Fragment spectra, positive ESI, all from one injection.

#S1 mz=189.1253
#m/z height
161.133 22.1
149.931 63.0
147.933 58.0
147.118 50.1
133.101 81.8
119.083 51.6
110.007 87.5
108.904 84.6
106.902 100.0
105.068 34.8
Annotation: By mass alone: 133.101 C10H13+. Eluted at 5.0 min.

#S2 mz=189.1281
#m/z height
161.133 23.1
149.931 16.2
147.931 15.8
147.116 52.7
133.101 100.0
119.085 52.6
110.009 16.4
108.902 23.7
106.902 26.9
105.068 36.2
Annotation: By mass alone: 161.133 C12H17+, 133.101 C10H13+, 119.085 C9H11+. Candidate ion formulas, none certain: C13H17O+, score 0.38. Eluted at 4.9 min.

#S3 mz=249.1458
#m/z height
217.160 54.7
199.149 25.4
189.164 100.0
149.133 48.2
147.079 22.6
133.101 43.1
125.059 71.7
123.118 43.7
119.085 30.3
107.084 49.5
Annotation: By mass alone: 149.133 C11H17+, 123.118 C9H15+. Candidate ion formulas, none certain: C15H21O3+, score 0.35. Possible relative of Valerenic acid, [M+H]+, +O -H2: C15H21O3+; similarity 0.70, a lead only. Eluted at 4.4 min.

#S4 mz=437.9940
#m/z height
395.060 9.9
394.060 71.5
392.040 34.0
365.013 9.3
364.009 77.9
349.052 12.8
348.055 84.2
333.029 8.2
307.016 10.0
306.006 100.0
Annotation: Likely inorganic or metal-containing ion. This scan alone may not settle the call. Estimated probability 0.78. Eluted at 1.0 min.

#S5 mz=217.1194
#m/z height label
199.149 100.0
189.164 45.8
161.096 49.5 C11H13O+ (loss of CH5NaO)
159.116 35.1 C12H15+ (loss of H3NaO2)
157.102 42.8 C12H13+ (loss of H5NaO2)
147.081 73.7 C10H11O+ (loss of C2H7NaO)
143.086 32.8 C11H11+ (loss of CH7NaO2)
133.101 47.7 C10H13+ (loss of C2H5NaO2)
119.085 51.1 C9H11+ (loss of C3H7NaO2)
105.070 36.1 C8H9+ (loss of C4H9NaO2)
Annotation: C12H18NaO2+; most likely C12H18O2 as [M+Na]+. No structure assigned. Estimated probability 0.77. Eluted at 4.9 min.

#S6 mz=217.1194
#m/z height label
199.149 100.0
189.164 36.3
173.134 35.5
161.099 43.8
157.099 45.1
147.081 64.1 C10H11O+ (loss of C2H7NaO)
143.086 38.1 C11H11+ (loss of CH7NaO2)
133.101 46.6 C10H13+ (loss of C2H5NaO2)
123.115 35.7
119.085 50.7 C9H11+ (loss of C3H7NaO2)
Annotation: C12H18NaO2+; most likely C12H18O2 as [M+Na]+. No structure assigned. Estimated probability 0.75. Eluted at 4.5 min.

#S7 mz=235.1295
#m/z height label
217.160 60.1
205.159 26.6
189.164 100.0
147.118 26.4
133.101 47.4 C10H13+ (loss of C2H7NaO3)
119.085 57.1 C9H11+ (loss of C3H9NaO3)
111.043 37.1 C6H7O2+ (loss of C6H13NaO)
109.101 29.5 C8H13+ (loss of C4H7NaO3)
107.084 31.9
105.070 27.9 C8H9+ (loss of C4H11NaO3)
Annotation: Tentative composition C12H20NaO3+. This ion alone may not settle the call. Estimated probability 0.80. Eluted at 4.4 min.

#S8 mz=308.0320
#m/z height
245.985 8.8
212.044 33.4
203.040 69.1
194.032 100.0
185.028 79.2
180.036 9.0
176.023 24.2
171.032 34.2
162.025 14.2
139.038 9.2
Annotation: Candidate ion formulas, none certain: C12H10N3O5S+, score 0.57. Top candidate: [M+H]+ of C12H9N3O5S. Assuming C12H10N3O5S+: fragments: 212.044 C11H6N3O2+, 139.038 C7H7O3+. Eluted at 1.0 min.

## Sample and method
Species: Tasmannia piperita
Acquired on: Xevo G2 XS Tof
Preparation in this study: Plant extract analysed by UPLC-QTOF (Xevo G2 XS) in data-dependent acquisition mode.
Material: plant extract
Title: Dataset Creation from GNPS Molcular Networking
